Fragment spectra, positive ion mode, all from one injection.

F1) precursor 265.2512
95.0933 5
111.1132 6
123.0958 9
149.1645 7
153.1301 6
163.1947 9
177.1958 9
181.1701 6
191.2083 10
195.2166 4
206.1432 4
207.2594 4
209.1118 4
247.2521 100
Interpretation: Ion formula probably C18H33O+. Another ion of the same compound would help confirm this. Some main peaks are unassigned, so the spectrum may be mixed. RT 1311 s.

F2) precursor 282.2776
95.0849 7 C7H11+
97.1006 13 C7H13+
109.1007 7 C8H13+
111.1163 9 C8H15+
114.0908 9 C6H12NO+
121.1007 6 C9H13+
128.1066 8 C7H14NO+
135.1164 11 C10H15+
142.1221 6 C8H16NO+
149.1319 9 C11H17+
163.1476 6
247.2413 31 C18H31+ (loss of H2O + NH3)
265.2516 30 C18H33O+ (loss of NH3)
282.2783 100 C18H36NO+ (precursor)
Interpretation: A weak lead: FA 18:1 amide, C18H35NO, [M+H]+. Confidence 0.61. RT 1387 s.

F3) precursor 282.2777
95.0849 7 C7H11+
97.1005 12 C7H13+
109.1006 7 C8H13+
111.1163 9 C8H15+
114.0908 8 C6H12NO+
121.1007 6 C9H13+
128.1066 7 C7H14NO+
135.1163 9 C10H15+
142.1221 5 C8H16NO+
149.1319 9 C11H17+
163.1476 6
247.2413 30 C18H31+ (loss of H2O + NH3)
265.2516 25 C18H33O+ (loss of NH3)
282.2782 100 C18H36NO+ (precursor)
Interpretation: A weak lead: FA 18:1 amide, C18H35NO, [M+H]+. Confidence 0.61. RT 1323 s.

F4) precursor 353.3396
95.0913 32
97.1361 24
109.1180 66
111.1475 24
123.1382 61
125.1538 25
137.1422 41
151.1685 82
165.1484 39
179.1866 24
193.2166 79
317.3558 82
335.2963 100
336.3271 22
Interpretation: The ion is C23H45O2+. This scan alone may not settle the call. Some main peaks are unassigned, so the spectrum may be mixed. RT 1381 s.

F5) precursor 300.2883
95.0850 13 C7H11+
97.1005 4 C7H13+
109.1007 9 C8H13+
111.1151 2
123.1163 6 C9H15+
137.1314 2
140.1427 5 C9H18N+
221.2265 2
239.2362 12 C16H31O+ (loss of C2H7NO)
272.2955 3
282.2783 40 C18H36NO+ (loss of H2O)
282.3143 6
283.2623 94 C18H35O2+ (loss of NH3)
300.2891 100 C18H38NO2+ (precursor)
Interpretation: Tentatively Palmitoylethanolamide, CCCCCCCCCCCCCCCC(=O)NCCO or a related isomer (C18H37NO2, [M+H]+). Class: Organonitrogen compounds. Confidence 0.59. RT 1293 s.
Chance of each structure for C18H37NO2 [M+H]+: Palmitoylethanolamide, CCCCCCCCCCCCCCCC(=O)NCCO: 59% | 2-aminoethyl hexadecanoate, CCCCCCCCCCCCCCCC(=O)OCCN: 3% | other: 38%

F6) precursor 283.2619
95.0850 5 C7H11+
97.1004 3 C7H13+
109.1006 5 C8H13+
111.1163 2 C8H15+
121.1011 2 C9H13+
123.1165 4 C9H15+
135.1163 4 C10H15+
137.1326 1 C10H17+
149.1322 2 C11H17+
151.1479 1 C11H19+
247.2412 3 C18H31+ (loss of 2 H2O)
253.2712 5
265.2548 5
283.2638 100 C18H35O2+ (precursor)
Interpretation: C18H35O2+; most likely C18H34O2 as [M+H]+. No structure assigned. Confidence 0.90. RT 1241 s.

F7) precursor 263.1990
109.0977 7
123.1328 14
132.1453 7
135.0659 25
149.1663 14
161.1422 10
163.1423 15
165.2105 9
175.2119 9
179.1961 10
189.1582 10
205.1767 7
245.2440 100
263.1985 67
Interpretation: The ion is C17H27O2+. This scan alone may not settle the call. Some main peaks are unassigned, so the spectrum may be mixed. RT 1246 s.

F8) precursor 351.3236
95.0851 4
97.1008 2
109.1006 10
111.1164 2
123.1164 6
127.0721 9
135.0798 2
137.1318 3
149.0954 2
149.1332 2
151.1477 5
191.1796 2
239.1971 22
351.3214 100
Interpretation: Small ions: 151.1477 C11H19+, 137.1318 C10H17+, 123.1164 C9H15+, 111.1164 C8H15+, 109.1006 C8H13+, 97.1008 C7H13+, 95.0851 C7H11+. Formula: undetermined. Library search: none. RT 1251 s.

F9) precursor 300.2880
95.0848 9 C7H11+
97.1004 4 C7H13+
109.1007 8 C8H13+
111.1162 1
123.1160 5 C9H15+
137.1317 3
221.2260 1
239.2359 9 C16H31O+ (loss of C2H7NO)
270.2770 2
272.2946 2
282.2782 33 C18H36NO+ (loss of H2O)
283.2621 85 C18H35O2+ (loss of NH3)
295.2016 1
300.2887 100 C18H38NO2+ (precursor)
Interpretation: Tentatively Palmitoylethanolamide, CCCCCCCCCCCCCCCC(=O)NCCO or a related isomer (C18H37NO2, [M+H]+). Class: Organonitrogen compounds. Confidence 0.52. RT 1358 s.
Chance of each structure for C18H37NO2 [M+H]+: Palmitoylethanolamide, CCCCCCCCCCCCCCCC(=O)NCCO: 52% | 2-aminoethyl hexadecanoate, CCCCCCCCCCCCCCCC(=O)OCCN: 4% | other: 44%

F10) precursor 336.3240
95.0850 33 C7H11+
97.1006 20 C7H13+
109.1008 28 C8H13+
112.0613 100
121.1008 15 C9H13+
123.1164 18 C9H15+
135.1165 17 C10H15+
137.1321 12 C10H17+
147.1165 12 C11H15+
149.1320 12 C11H17+
161.1320 12 C12H17+
224.1864 69
301.2881 45 C22H37+ (loss of H2O + NH3)
319.2985 65 C22H39O+ (loss of NH3)
Interpretation: The ion is C22H42NO+. Confidence 0.98. RT 1274 s.

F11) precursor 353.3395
95.0849 30 C7H11+
97.1006 33 C7H13+
109.1007 36 C8H13+
110.1039 10
111.1163 18 C8H15+
121.1006 11 C9H13+
123.1164 24 C9H15+
124.1197 8
137.1319 10 C10H17+
149.1318 9 C11H17+
151.1477 8 C11H19+
298.3088 9
312.3248 28
326.3406 100
Interpretation: Ion formula probably C23H45O2+. Confidence 0.81. RT 1362 s.

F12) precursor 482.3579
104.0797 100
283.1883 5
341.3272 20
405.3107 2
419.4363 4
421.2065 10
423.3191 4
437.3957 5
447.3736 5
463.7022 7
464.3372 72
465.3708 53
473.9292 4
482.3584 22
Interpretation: The ion is C24H53NO6P+. This scan alone may not settle the call. Some main peaks are unassigned, so the spectrum may be mixed. RT 1280 s.

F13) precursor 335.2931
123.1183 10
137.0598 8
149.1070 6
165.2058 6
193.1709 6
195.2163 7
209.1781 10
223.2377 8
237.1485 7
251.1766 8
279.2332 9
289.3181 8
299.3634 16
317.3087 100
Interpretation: The ion is C22H39O2+. This scan alone may not settle the call. Some main peaks are unassigned, so the spectrum may be mixed. RT 1291 s.

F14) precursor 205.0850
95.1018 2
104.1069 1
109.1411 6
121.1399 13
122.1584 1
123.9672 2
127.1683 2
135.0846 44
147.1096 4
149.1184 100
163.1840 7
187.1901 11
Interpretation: The ion is C12H13O3+. This scan alone may not settle the call. Some main peaks are unassigned, so the spectrum may be mixed. RT 1358 s.

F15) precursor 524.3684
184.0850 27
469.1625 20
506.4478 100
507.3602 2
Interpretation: The ion is C26H55NO7P+. This scan alone may not settle the call. Some main peaks are unassigned, so the spectrum may be mixed. RT 1342 s.

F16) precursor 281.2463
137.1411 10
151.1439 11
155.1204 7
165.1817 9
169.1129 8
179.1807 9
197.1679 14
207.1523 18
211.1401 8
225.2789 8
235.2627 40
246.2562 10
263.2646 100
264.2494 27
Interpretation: The ion is C18H33O2+. This scan alone may not settle the call. Some main peaks are unassigned, so the spectrum may be mixed. RT 1259 s.

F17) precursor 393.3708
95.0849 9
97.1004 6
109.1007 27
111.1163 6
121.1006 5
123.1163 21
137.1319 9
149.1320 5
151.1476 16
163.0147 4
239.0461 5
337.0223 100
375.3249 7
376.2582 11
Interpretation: Ion formula probably C26H49O2+. This scan alone may not settle the call. RT 1403 s.

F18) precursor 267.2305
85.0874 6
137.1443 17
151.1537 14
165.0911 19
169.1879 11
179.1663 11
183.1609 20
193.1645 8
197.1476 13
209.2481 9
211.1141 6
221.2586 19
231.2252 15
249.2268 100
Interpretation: Ion formula probably C17H31O2+. Some main peaks are unassigned, so the spectrum may be mixed. RT 1261 s.

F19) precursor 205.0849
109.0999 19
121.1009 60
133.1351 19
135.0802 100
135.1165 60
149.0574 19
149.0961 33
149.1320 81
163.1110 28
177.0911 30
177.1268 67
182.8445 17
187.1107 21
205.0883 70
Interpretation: Ion formula probably C12H13O3+. RT 1421 s.

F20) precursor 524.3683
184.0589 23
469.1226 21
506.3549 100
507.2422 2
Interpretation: The ion is C26H55NO7P+. This scan alone may not settle the call. RT 1406 s.

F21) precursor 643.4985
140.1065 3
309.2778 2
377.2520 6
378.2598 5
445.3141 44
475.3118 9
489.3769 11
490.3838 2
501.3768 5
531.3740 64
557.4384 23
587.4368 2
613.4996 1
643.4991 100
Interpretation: Ranked ion formulas (unconfirmed): C34H67N4O7+ (98% of fragment height). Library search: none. RT 1328 s.

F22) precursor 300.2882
95.0849 10 C7H11+
97.1010 4 C7H13+
109.1006 7 C8H13+
140.1426 4 C9H18N+
149.0593 4
150.0626 5
156.1750 3
239.2358 7 C16H31O+ (loss of C2H7NO)
270.2782 8 C17H36NO+ (loss of CH2O)
272.2942 2
282.2783 36 C18H36NO+ (loss of H2O)
282.3143 18
283.2625 71 C18H35O2+ (loss of NH3)
300.2892 100 C18H38NO2+ (precursor)
Interpretation: Tentatively Palmitoylethanolamide, CCCCCCCCCCCCCCCC(=O)NCCO or a related isomer (C18H37NO2, [M+H]+). Class: Organonitrogen compounds. Confidence 0.59. RT 1422 s.
Chance of each structure for C18H37NO2 [M+H]+: Palmitoylethanolamide, CCCCCCCCCCCCCCCC(=O)NCCO: 59% | 2-aminoethyl hexadecanoate, CCCCCCCCCCCCCCCC(=O)OCCN: 3% | other: 38%

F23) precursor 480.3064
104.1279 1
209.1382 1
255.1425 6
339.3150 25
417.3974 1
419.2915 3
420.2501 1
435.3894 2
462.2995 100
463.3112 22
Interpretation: The ion is C23H47NO7P+. This scan alone may not settle the call. RT 1260 s.

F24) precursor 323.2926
95.0849 41 C7H11+
109.1007 71 C8H13+
121.1007 19 C9H13+
123.1163 88 C9H15+
135.1165 19 C10H15+
137.1322 27 C10H17+
149.1317 16 C11H17+
151.1475 26 C11H19+
163.1475 17 C12H19+
165.1634 17 C12H21+
265.2514 27 C18H33O+ (loss of C3H6O)
281.2826 33 C19H37O+ (loss of C2H2O)
305.2829 25 C21H37O+ (loss of H2O)
323.2941 100 C21H39O2+ (precursor)
Interpretation: Ion formula probably C21H39O2+. This scan alone may not settle the call. Confidence 0.90. RT 1303 s.

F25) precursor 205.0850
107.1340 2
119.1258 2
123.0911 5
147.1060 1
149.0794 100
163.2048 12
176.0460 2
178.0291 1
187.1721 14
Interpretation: Ion formula probably C12H13O3+. This scan alone may not settle the call. Some main peaks are unassigned, so the spectrum may be mixed. RT 1293 s.

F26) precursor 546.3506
104.1065 40 C5H14NO+
146.9813 6 C2H5NaO4P+
341.3040 3
487.2778 100 C23H45NaO7P+ (loss of C3H9N)
546.3517 21 C26H54NNaO7P+ (precursor)
Interpretation: Likely the lipid LPC 18:0 (C26H54NO7P, [M+Na]+). Confidence 0.70. RT 1362 s.

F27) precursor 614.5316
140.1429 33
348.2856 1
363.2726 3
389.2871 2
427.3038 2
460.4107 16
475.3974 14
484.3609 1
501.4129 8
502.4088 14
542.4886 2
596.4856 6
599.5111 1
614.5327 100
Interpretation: Ranked ion formulas (unconfirmed): C36H72NO6+ (80% of fragment height). If C36H72NO6+: peaks explained: 502.4088 C28H56NO6+, 501.4129 C29H57O6+, 475.3974 C27H55O6+, 389.2871 C21H41O6+, 363.2726 C19H39O6+. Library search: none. RT 1402 s.

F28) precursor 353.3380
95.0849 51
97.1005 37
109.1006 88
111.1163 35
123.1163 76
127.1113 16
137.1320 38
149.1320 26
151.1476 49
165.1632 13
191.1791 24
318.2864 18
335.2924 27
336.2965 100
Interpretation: Small ions: 151.1476 C11H19+, 149.1320 C11H17+, 137.1320 C10H17+, 127.1113 C8H15O+, 123.1163 C9H15+, 111.1163 C8H15+, 109.1006 C8H13+, 97.1005 C7H13+, 95.0849 C7H11+. Formula: undetermined. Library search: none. RT 1294 s.

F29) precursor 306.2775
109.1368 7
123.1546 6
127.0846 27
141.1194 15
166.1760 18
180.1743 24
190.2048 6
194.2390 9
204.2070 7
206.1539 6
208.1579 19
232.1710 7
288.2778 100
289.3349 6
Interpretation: Ion formula probably C20H36NO+. Some main peaks are unassigned, so the spectrum may be mixed. RT 1312 s.

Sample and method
Species: Homo sapiens
Instrument: LTQ Orbitrap Velos
Treatment: icMERS-CoV infection
Extract: MPLEx chloroform phase (lipids)
Time: 0 h
Method: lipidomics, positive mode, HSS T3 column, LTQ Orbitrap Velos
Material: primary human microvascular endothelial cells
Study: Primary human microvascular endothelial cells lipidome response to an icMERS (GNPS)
Keywords: omics, lipidomics, MERS-CoV
